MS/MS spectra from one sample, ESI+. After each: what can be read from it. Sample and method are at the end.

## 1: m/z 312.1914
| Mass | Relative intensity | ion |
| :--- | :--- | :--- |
| 93.029 | 65 |  |
| 97.035 | 65 |  |
| 105.028 | 170 | C2H5N2O3+ |
| 149.022 | 79 | C8H5O3+ |
| 149.057 | 999 |  |
| 151.039 | 98 | C8H7O3+ |
| 167.069 | 72 | C9H11O3+ |
| 169.042 | 65 |  |
| 177.128 | 79 | C12H17O+ |
| 209.123 | 65 |  |
| 221.161 | 158 |  |
| 225.010 | 68 |  |
| 242.124 | 72 |  |
| 251.180 | 98 |  |
| 260.189 | 72 |  |
| 266.187 | 349 | C14H24N3O2+ (CH2O2 lost) |
| 283.046 | 75 |  |
| 286.982 | 116 |  |
| 293.151 | 137 |  |
| 295.150 | 70 |  |
| 300.022 | 79 |  |
| 312.192 | 861 | C15H26N3O4+ (precursor) |
Interpretation: Ion formula probably C15H26N3O4+. The call may need more than this one scan. Retention 131 s.

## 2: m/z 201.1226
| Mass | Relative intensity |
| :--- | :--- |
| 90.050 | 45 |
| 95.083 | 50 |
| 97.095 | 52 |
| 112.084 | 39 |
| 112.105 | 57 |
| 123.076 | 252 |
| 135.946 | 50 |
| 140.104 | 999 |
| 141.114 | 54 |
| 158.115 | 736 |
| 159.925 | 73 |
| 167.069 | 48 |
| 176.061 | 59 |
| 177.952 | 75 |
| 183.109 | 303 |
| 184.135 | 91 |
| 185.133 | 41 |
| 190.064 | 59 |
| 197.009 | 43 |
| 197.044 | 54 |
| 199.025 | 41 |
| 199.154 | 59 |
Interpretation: The ion is C9H17N2O3+. This scan alone may not settle the call. Some main peaks are unassigned, so the spectrum may be mixed. Retention 132 s.

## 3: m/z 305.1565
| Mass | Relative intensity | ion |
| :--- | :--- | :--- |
| 95.058 | 17 |  |
| 134.092 | 15 |  |
| 137.056 | 218 |  |
| 137.080 | 26 | C5H13O4+ |
| 138.059 | 20 |  |
| 140.083 | 19 |  |
| 160.074 | 19 |  |
| 167.068 | 15 |  |
| 183.109 | 23 |  |
| 194.139 | 15 |  |
| 199.043 | 27 |  |
| 225.036 | 18 |  |
| 232.999 | 16 |  |
| 244.144 | 47 |  |
| 255.275 | 23 |  |
| 258.092 | 15 |  |
| 262.152 | 30 |  |
| 262.187 | 19 |  |
| 273.109 | 24 |  |
| 289.046 | 16 |  |
| 303.165 | 23 |  |
| 305.158 | 999 | C12H26NaO7+ (precursor) |
Interpretation: Tentatively Hexaethylene glycol, OCCOCCOCCOCCOCCOCCO (C12H26O7, [M+Na]+). This ion alone may not settle the call. Retention 133 s.

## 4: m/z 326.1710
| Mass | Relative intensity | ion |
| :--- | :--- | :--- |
| 105.031 | 36 | C2H5N2O3+ |
| 152.973 | 30 |  |
| 167.086 | 30 | C13H11+ |
| 199.116 | 34 |  |
| 211.959 | 30 |  |
| 215.112 | 46 |  |
| 236.173 | 34 | C13H22N3O+ (C2H2O4 lost) |
| 250.049 | 48 |  |
| 253.154 | 53 | C13H21N2O3+ (C2H3NO2 lost) |
| 263.141 | 33 |  |
| 265.096 | 51 |  |
| 265.132 | 38 |  |
| 265.160 | 57 |  |
| 267.002 | 43 |  |
| 272.130 | 39 |  |
| 280.120 | 32 | C14H18NO5+ (CH6N2 lost) |
| 280.167 | 438 | C14H22N3O3+ (CH2O2 lost) |
| 281.166 | 132 |  |
| 285.254 | 33 |  |
| 308.161 | 52 | C15H22N3O4+ (H2O lost) |
| 311.119 | 36 |  |
| 326.171 | 999 | C15H24N3O5+ (precursor) |
Interpretation: Ion C15H24N3O5+, likely [M+H]+ of C15H23N3O5; structure open. This scan alone may not settle the call. Retention 133 s.
Candidates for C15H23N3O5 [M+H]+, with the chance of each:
  O=C(O)CCCCCCCC(=O)NC(Cc1cnc[nH]1)C(=O)O (in silico) (0.14)
  none of these (0.86)

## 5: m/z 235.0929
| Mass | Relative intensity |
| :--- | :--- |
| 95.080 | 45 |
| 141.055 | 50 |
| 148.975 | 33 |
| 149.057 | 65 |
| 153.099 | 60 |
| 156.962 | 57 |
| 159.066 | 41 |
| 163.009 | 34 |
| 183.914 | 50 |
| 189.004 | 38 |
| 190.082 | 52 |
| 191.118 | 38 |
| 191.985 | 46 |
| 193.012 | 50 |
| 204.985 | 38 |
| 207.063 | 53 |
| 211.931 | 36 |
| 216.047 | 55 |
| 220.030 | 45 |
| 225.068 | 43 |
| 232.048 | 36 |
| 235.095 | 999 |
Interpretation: Ion formula probably C11H16NaO4+. This ion alone may not settle the call. Retention 133 s.

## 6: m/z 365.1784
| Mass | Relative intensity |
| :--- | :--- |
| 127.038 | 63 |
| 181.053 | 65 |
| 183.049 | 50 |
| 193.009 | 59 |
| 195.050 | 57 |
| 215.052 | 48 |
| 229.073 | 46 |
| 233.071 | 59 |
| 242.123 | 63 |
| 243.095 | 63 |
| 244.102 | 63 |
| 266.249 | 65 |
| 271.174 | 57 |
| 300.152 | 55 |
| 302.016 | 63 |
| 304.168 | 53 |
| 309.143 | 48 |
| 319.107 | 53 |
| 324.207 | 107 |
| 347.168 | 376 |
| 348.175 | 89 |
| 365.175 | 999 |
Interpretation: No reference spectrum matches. Formula: undetermined. Precursor loses H2O to 347.168. Retention 134 s.

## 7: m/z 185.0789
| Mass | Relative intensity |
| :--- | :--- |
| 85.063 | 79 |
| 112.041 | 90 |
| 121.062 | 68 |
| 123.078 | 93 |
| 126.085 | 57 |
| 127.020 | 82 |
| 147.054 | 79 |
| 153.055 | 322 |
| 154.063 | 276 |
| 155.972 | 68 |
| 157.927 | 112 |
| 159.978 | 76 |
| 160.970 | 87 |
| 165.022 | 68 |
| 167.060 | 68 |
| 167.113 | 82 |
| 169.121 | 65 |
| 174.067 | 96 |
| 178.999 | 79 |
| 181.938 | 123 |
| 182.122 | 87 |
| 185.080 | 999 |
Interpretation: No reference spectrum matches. Formula: undetermined. Precursor loses CH2O2 + H2O to 121.062. Retention 135 s.

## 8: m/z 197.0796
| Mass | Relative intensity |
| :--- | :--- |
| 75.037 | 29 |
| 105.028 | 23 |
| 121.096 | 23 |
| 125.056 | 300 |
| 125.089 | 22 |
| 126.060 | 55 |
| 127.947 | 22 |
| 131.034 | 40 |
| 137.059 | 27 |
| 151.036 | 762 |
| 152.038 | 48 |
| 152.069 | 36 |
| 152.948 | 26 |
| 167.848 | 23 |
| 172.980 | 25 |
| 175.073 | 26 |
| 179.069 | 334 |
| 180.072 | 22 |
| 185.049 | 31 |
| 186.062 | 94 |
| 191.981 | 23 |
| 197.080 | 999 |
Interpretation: The ion is C10H13O4+. This scan alone may not settle the call. Retention 136 s.

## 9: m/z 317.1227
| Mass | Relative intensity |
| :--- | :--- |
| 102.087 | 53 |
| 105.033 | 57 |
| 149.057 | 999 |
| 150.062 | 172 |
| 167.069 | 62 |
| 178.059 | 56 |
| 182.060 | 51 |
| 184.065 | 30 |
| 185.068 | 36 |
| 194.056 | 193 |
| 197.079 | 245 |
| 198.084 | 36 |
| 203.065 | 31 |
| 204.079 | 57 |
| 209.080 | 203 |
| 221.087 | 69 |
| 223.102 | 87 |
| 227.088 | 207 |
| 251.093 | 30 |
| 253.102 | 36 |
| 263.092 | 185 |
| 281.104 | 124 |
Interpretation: The ion is C14H21O8+. This scan alone may not settle the call. Retention 138 s.

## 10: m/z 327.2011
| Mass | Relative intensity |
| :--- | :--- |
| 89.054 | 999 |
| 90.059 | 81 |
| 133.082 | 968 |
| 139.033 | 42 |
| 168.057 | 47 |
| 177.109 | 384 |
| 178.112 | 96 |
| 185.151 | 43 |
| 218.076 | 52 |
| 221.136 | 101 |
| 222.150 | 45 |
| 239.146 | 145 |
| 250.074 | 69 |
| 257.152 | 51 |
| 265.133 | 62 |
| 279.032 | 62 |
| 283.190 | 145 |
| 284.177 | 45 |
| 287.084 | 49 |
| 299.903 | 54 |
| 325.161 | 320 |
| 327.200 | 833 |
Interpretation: Ion formula probably C14H31O8+. This scan alone may not settle the call. Some main peaks are unassigned, so the spectrum may be mixed. Retention 138 s.

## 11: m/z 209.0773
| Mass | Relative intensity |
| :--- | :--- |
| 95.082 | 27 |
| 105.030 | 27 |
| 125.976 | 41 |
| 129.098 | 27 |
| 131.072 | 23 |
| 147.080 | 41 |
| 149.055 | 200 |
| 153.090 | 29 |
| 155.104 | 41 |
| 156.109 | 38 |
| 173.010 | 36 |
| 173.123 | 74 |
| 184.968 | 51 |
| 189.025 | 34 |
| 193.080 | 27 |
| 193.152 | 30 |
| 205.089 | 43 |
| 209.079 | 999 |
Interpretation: Ion formula probably C9H14NaO4+. This scan alone may not settle the call. Retention 139 s.

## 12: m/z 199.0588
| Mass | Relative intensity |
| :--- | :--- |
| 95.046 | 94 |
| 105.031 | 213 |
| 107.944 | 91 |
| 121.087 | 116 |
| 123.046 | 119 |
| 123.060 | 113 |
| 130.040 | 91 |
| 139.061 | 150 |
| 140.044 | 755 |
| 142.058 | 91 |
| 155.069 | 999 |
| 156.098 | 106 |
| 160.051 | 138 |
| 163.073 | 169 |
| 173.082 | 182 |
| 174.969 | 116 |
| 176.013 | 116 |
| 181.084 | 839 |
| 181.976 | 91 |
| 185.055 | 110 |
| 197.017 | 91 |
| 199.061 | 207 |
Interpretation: [M+H]+ of C9H10O5; a weak lead is Syringic acid, COc1cc(C(=O)O)cc(OC)c1O or something close to it. Some main peaks are unassigned, so the spectrum may be mixed. Retention 140 s.

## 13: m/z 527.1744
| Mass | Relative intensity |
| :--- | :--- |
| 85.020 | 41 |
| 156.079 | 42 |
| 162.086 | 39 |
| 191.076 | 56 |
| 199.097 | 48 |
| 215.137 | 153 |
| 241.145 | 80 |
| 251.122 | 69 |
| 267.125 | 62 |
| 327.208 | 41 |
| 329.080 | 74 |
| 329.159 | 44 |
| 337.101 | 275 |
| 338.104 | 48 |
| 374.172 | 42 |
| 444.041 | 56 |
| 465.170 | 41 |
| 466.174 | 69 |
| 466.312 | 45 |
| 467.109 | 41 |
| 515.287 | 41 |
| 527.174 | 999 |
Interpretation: The ion is C22H32NaO13+. This ion alone may not settle the call. Retention 142 s.

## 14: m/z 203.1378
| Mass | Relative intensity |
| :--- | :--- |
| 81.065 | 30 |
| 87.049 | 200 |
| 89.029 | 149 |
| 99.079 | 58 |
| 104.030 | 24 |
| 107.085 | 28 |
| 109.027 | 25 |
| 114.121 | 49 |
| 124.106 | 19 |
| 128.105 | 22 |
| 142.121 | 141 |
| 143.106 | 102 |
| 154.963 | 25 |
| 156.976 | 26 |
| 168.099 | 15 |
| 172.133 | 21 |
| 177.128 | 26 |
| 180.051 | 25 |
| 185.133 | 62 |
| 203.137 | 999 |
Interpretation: Ion formula probably C9H19N2O3+. This scan alone may not settle the call. Retention 142 s.

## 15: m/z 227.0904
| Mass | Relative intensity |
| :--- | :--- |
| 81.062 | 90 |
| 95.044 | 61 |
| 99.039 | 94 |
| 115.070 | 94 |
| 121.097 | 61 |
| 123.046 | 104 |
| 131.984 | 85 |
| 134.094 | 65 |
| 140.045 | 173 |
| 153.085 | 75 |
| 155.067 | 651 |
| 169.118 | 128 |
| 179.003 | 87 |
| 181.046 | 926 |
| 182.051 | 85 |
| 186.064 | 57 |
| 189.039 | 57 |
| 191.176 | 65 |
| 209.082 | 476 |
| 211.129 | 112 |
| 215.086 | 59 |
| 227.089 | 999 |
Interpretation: Ion C11H15O5+, likely [M+H]+ of C11H14O5; structure open. Some main peaks are unassigned, so the spectrum may be mixed. Retention 143 s.

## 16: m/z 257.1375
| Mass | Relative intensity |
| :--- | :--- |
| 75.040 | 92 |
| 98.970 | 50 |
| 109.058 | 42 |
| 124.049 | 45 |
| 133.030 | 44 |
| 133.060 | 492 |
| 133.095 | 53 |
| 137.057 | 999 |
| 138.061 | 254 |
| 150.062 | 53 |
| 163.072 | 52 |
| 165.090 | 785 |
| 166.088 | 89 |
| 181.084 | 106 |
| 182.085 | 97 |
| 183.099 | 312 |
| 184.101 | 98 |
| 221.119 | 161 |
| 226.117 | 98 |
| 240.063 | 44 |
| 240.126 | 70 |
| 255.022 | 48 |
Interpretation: Ion formula probably C13H21O5+. This scan alone may not settle the call. Some main peaks are unassigned, so the spectrum may be mixed. Retention 144 s.

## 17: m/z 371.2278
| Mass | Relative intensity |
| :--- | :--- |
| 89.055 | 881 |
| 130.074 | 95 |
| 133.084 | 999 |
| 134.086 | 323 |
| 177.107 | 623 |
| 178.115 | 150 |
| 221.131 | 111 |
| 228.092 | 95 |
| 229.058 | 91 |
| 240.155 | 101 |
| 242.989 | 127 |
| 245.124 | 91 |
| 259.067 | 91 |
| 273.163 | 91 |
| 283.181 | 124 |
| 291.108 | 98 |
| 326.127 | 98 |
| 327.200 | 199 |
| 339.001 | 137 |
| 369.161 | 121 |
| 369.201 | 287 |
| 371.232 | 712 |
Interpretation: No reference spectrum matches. Formula: undetermined. Retention 144 s.

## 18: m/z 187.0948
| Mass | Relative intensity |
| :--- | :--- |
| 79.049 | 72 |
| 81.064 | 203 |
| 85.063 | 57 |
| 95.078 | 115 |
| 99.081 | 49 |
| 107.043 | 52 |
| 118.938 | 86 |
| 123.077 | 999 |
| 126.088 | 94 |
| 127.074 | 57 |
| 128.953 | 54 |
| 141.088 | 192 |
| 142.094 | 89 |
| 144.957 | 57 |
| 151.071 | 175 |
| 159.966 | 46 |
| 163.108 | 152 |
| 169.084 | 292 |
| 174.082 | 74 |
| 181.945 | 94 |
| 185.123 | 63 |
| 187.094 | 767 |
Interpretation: The ion is C9H15O4+. This scan alone may not settle the call. Some main peaks are unassigned, so the spectrum may be mixed. Retention 145 s.

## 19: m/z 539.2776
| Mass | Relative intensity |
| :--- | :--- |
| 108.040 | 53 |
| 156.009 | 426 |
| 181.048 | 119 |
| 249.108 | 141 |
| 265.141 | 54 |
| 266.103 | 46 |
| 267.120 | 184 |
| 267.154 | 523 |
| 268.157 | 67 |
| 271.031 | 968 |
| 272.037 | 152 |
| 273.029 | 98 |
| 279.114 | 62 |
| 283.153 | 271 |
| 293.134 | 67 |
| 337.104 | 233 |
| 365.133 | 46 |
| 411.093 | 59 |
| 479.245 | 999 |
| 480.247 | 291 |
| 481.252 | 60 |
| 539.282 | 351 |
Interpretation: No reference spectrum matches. Tentative formulas, best first: C27H43N2O7S+ 0.13. Retention 146 s.

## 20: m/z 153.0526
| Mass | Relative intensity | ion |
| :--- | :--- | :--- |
| 93.028 | 172 |  |
| 93.067 | 45 |  |
| 109.096 | 32 |  |
| 110.034 | 56 |  |
| 111.040 | 79 | C4H8NaO2+ (C2H2O lost) |
| 112.044 | 29 |  |
| 121.077 | 44 |  |
| 124.043 | 37 |  |
| 125.056 | 291 | C5H10NaO2+ (CO lost) |
| 125.094 | 34 |  |
| 135.073 | 37 |  |
| 153.052 | 999 | C6H10NaO3+ (precursor) |
Interpretation: Ion formula probably C6H10NaO3+. Retention 146 s.

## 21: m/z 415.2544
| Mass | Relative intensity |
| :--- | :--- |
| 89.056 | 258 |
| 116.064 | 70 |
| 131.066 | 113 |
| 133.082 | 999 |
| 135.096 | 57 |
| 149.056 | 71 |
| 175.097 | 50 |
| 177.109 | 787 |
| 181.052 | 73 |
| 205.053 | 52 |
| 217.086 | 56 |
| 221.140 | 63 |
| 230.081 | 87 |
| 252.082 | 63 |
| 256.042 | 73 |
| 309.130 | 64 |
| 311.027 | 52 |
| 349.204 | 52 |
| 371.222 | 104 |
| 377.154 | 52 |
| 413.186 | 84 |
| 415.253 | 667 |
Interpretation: The ion is C18H39O10+. Some main peaks are unassigned, so the spectrum may be mixed. Retention 148 s.

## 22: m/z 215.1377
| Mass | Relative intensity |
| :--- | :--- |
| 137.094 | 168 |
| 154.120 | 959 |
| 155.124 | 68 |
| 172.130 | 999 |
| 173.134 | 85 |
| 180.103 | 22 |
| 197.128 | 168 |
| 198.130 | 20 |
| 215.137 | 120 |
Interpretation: The ion is C10H19N2O3+. This scan alone may not settle the call. Some main peaks are unassigned, so the spectrum may be mixed. Retention 148 s.

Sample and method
Source: Homo sapiens
MS platform: maXis
Study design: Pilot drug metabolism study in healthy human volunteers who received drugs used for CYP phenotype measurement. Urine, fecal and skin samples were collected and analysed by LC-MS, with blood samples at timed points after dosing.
Material: skin
Clinical group: healthy
Data set: DrugMetabolism
